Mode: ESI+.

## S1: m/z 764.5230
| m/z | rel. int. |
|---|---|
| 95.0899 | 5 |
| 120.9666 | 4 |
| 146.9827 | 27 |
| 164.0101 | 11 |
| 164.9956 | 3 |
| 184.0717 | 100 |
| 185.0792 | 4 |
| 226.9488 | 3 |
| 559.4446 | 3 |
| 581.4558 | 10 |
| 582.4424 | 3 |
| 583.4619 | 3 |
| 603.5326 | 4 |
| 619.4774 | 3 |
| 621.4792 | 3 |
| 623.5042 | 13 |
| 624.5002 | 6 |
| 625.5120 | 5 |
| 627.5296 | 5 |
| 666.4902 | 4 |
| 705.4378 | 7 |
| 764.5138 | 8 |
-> Best ion formula, uncertain: C43H75NO8P+. Class: Glycerophospholipids. Confidence 0.78. Retention 544 s.
Annotated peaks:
  764.5138 = precursor
  623.5042 = C41H67O4+
  184.0717 = C9H12O4+•
  164.0101 = C4H7NO4P+

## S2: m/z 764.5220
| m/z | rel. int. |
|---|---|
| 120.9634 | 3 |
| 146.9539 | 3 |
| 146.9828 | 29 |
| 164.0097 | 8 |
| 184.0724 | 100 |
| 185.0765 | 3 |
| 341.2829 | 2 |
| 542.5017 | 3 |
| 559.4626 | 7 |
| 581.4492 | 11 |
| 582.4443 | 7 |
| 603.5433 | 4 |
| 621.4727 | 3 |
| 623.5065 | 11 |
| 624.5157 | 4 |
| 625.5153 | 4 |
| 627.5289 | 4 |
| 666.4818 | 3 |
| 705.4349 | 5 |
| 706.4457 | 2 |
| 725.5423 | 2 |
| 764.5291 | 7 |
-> Best ion formula, uncertain: C43H75NO8P+. Class: Glycerophospholipids. Confidence 0.88. Retention 548 s.
Annotated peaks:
  764.5291 = precursor
  623.5065 = C41H67O4+
  184.0724 = C5H15NO4P+
  164.0097 = C4H7NO4P+

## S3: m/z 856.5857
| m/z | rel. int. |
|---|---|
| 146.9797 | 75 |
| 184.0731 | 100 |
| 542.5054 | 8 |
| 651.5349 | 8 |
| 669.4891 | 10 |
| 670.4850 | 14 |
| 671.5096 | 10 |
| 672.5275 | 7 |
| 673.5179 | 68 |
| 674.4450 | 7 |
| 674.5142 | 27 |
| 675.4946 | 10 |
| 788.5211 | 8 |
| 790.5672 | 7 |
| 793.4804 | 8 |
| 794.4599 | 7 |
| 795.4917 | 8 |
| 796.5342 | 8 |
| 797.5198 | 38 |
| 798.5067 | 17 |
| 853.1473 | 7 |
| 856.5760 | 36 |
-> A weak lead: PC 42:9, C50H82NO8P, [M+H]+. Confidence 0.59. Retention 549 s.
Annotated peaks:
  798.5067 = C46H73NO8P+ (loss of C4H10)
  788.5211 = C45H75NO8P+ (loss of C5H8)
  670.4850 = C37H69NO7P+
  184.0731 = C5H15NO4P+

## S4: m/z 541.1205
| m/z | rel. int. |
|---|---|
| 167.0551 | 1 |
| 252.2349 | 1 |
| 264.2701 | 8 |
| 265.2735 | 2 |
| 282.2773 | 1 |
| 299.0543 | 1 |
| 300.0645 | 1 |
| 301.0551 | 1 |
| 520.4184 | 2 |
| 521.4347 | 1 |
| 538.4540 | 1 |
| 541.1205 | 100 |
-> Reads as siloxane background ion. This scan alone may not settle the call. Confidence 0.75. Retention 560 s.

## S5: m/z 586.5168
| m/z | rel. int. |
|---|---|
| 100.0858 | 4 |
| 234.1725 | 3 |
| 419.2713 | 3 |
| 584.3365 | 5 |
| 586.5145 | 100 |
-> Ion formula C36H69NNaO3+; adduct and structure open. Another ion of the same compound would help confirm this. Retention 570 s.

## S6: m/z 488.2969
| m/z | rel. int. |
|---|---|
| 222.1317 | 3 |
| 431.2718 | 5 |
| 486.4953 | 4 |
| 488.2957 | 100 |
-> Best ion formula, uncertain: C26H43NNaO6+. This scan alone may not settle the call. Retention 570 s.

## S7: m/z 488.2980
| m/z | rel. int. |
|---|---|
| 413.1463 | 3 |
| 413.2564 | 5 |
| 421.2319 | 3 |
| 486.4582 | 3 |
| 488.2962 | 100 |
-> Best ion formula, uncertain: C26H43NNaO6+. This scan alone may not settle the call. Retention 575 s.

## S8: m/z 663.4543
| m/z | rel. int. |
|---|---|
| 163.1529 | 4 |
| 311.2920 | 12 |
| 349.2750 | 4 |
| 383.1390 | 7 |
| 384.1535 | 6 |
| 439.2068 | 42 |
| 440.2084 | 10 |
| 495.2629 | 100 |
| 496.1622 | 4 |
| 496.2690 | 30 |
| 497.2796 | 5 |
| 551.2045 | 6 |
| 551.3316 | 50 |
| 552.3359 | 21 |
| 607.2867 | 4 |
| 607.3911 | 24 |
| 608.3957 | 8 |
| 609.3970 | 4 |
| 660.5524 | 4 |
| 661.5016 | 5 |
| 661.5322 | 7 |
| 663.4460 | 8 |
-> Likely Tris(2,4-di-tert-butylphenyl)phosphate, CC(C)(C)c1ccc(OP(=O)(Oc2ccc(C(C)(C)C)cc2C(C)(C)C)Oc2ccc(C(C)(C)C)cc2C(C)(C)C)c(C(C)(C)C)c1 (C42H63O4P, [M+H]+). Class: Organic phosphoric acids and derivatives. Confidence 0.81. Retention 593 s.
Annotated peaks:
  663.4460 = precursor
  607.3911 = C38H56O4P+ (loss of C4H8)
  551.3316 = C34H48O4P+
  497.2796 = C30H42O4P+
  495.2629 = C30H40O4P+
  383.1390 = C22H24O4P+
Ranked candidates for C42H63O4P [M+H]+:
  Tris(2,4-di-tert-butylphenyl)phosphate, CC(C)(C)c1ccc(OP(=O)(Oc2ccc(C(C)(C)C)cc2C(C)(C)C)Oc2ccc(C(C)(C)C)cc2C(C)(C)C)c(C(C)(C)C)c1, p=81%
  not listed, p=19%

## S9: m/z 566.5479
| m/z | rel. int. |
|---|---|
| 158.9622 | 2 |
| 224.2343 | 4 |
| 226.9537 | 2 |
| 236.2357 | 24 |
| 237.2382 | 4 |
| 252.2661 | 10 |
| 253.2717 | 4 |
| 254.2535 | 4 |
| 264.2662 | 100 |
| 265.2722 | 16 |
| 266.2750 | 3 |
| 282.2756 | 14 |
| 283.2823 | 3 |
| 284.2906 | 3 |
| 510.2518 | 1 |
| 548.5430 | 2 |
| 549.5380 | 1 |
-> Ion formula C36H72NO3+; adduct and structure open. This scan alone may not settle the call. Retention 596 s.

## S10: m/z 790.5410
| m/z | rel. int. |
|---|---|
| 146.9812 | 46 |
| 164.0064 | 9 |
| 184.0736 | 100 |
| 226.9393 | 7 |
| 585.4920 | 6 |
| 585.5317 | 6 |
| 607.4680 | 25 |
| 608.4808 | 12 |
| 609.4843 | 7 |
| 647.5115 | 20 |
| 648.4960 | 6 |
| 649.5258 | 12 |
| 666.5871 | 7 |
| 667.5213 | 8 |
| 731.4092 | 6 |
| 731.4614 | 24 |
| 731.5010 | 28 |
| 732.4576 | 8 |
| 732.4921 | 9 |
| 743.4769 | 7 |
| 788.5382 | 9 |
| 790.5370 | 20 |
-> Best ion formula, uncertain: C45H77NO8P+. This scan alone may not settle the call. Confidence 0.75. Retention 610 s.
Annotated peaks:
  790.5370 = precursor
  732.4921 = C42H71NO7P+ (loss of C3H6O)
  732.4576 = C41H67NO8P+ (loss of C4H10)
  731.5010 = C43H72O7P+ (loss of C2H5NO)
  731.4614 = C42H68O8P+ (loss of C3H9N)
  667.5213 = C43H72O3P+
  666.5871 = C44H76NO3+
  184.0736 = C5H15NO4P+

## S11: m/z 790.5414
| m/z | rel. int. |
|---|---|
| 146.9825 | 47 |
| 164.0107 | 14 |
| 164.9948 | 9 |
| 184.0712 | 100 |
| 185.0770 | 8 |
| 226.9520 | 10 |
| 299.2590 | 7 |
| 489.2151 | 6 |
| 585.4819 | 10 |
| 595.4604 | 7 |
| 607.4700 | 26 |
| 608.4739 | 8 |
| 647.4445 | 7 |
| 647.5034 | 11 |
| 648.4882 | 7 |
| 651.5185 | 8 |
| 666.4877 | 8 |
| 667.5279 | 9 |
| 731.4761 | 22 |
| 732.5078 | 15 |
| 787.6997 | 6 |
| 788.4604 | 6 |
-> Best ion formula, uncertain: C45H77NO8P+. This scan alone may not settle the call. Retention 614 s.

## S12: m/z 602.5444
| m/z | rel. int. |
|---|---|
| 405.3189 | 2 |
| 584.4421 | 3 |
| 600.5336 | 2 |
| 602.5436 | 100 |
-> Best ion formula, uncertain: C37H73NNaO3+. Another ion of the same compound would help confirm this. Retention 616 s.

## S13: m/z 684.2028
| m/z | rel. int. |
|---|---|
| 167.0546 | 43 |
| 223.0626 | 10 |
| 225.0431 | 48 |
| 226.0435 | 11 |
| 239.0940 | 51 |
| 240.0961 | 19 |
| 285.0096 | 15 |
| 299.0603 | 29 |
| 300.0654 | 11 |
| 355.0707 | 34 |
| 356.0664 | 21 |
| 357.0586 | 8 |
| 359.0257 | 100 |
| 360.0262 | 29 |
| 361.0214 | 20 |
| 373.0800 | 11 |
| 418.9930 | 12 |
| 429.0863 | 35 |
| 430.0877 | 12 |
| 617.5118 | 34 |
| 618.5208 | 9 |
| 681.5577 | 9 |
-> Reads as siloxane background ion. Confidence 0.95. Retention 620 s.

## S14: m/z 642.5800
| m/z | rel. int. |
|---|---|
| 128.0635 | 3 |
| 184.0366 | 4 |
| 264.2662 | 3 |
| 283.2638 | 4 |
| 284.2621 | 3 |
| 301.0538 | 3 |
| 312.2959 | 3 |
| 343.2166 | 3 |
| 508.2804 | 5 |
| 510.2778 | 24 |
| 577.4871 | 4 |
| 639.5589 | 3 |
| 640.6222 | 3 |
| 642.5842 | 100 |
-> Best ion formula, uncertain: C42H76NO3+. This scan alone may not settle the call. Retention 635 s.

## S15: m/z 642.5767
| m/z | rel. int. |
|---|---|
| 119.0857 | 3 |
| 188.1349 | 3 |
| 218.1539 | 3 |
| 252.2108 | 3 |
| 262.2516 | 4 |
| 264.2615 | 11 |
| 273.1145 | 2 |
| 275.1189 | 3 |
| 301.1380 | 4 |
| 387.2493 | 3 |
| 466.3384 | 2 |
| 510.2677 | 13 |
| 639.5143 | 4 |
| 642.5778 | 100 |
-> Best ion formula, uncertain: C42H76NO3+. This scan alone may not settle the call. Retention 638 s.

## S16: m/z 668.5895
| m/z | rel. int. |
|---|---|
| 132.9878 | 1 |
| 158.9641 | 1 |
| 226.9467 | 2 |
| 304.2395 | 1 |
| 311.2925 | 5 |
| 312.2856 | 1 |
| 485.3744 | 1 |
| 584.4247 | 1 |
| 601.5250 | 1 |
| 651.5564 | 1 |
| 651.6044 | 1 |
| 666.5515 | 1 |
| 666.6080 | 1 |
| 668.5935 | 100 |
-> Best ion formula, uncertain: C42H79NNaO3+. Another ion of the same compound would help confirm this. Retention 639 s.

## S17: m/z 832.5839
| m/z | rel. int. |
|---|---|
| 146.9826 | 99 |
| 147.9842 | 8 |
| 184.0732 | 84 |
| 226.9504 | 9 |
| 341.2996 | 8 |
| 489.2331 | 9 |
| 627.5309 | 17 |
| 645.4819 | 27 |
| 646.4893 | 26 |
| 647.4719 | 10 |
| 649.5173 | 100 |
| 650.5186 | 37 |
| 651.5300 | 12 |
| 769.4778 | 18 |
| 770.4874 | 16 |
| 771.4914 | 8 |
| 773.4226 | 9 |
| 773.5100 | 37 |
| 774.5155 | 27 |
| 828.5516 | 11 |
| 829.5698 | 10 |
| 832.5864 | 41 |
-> Best ion formula, uncertain: C46H84NNaO8P+. Class: Glycerophospholipids. Confidence 0.61. Retention 640 s.
Annotated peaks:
  832.5864 = precursor
  774.5155 = C43H76NaO8P+•
  773.5100 = C43H75NaO8P+ (loss of C3H9N)
  146.9826 = C2H5NaO4P+

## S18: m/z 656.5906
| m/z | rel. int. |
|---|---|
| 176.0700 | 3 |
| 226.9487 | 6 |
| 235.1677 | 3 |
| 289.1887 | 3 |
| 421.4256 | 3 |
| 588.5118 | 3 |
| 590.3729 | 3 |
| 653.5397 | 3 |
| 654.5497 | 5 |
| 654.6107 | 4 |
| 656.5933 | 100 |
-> Ion formula C41H79NNaO3+; adduct and structure open. Another ion of the same compound would help confirm this. Retention 659 s.

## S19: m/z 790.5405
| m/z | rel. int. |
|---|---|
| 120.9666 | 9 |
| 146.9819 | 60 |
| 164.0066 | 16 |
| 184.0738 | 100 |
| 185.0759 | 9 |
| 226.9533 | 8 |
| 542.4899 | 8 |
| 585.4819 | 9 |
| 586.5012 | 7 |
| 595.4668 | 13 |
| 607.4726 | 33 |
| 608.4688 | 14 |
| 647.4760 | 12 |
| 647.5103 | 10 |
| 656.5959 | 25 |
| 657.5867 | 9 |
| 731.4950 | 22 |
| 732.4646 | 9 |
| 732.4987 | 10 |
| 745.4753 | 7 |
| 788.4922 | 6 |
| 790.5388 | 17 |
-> Best ion formula, uncertain: C45H77NO8P+. This scan alone may not settle the call. Confidence 0.65. Retention 660 s.
Annotated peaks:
  790.5388 = precursor
  745.4753 = C43H70O8P+ (loss of C2H7N)
  732.4646 = C41H67NO8P+ (loss of C4H10)
  657.5867 = C43H77O4+
  184.0738 = C5H15NO4P+

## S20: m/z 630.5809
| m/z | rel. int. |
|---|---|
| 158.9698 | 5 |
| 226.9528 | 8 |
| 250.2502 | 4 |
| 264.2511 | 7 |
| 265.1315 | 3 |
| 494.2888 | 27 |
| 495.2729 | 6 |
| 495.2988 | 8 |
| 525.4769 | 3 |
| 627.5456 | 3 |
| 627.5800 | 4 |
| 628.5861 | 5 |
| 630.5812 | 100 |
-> Best ion formula, uncertain: C41H76NO3+. This scan alone may not settle the call. Retention 662 s.

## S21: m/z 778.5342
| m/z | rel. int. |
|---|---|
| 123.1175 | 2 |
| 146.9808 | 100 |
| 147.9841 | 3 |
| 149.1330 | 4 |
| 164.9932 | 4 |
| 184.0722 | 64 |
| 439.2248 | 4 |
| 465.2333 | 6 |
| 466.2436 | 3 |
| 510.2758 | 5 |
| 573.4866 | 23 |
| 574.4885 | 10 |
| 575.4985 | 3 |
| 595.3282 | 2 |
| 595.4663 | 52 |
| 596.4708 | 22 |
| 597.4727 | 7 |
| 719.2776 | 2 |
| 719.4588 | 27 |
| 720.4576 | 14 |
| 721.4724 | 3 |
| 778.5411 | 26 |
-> C42H78NNaO8P+; most likely C42H78NO8P as [M+Na]+. No structure assigned. Class: Glycerophospholipids. Confidence 0.87. Retention 664 s.
Annotated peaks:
  778.5411 = precursor
  720.4576 = C38H68NNaO8P+ (loss of C4H10)
  719.4588 = C39H69NaO8P+ (loss of C3H9N)
  146.9808 = C2H5NaO4P+

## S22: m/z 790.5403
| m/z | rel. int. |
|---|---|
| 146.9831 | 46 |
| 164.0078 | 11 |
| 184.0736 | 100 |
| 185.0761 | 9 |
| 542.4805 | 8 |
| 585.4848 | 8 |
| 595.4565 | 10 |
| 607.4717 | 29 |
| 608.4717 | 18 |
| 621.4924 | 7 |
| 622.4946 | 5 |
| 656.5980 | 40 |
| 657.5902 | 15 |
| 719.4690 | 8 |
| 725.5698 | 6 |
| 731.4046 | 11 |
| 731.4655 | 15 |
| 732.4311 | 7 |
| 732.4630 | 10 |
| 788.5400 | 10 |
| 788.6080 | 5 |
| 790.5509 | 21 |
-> Best ion formula, uncertain: C45H77NO8P+. Confidence 0.76. Retention 671 s.
Annotated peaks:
  732.4630 = C41H67NO8P+ (loss of C4H10)
  731.4655 = C42H68O8P+ (loss of C3H9N)
  719.4690 = C41H68O8P+ (loss of C4H9N)
  585.4848 = C38H65O4+
  542.4805 = C32H64NO5+
  184.0736 = C5H15NO4P+
  146.9831 = C4H4O4P+

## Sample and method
Source given for the study: animalia
MS platform: maXis
Preparation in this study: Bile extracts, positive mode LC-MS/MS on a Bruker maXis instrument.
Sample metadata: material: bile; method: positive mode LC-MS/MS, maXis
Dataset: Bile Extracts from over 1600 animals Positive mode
Keywords: Bile Acids, Animals, Bile Salts
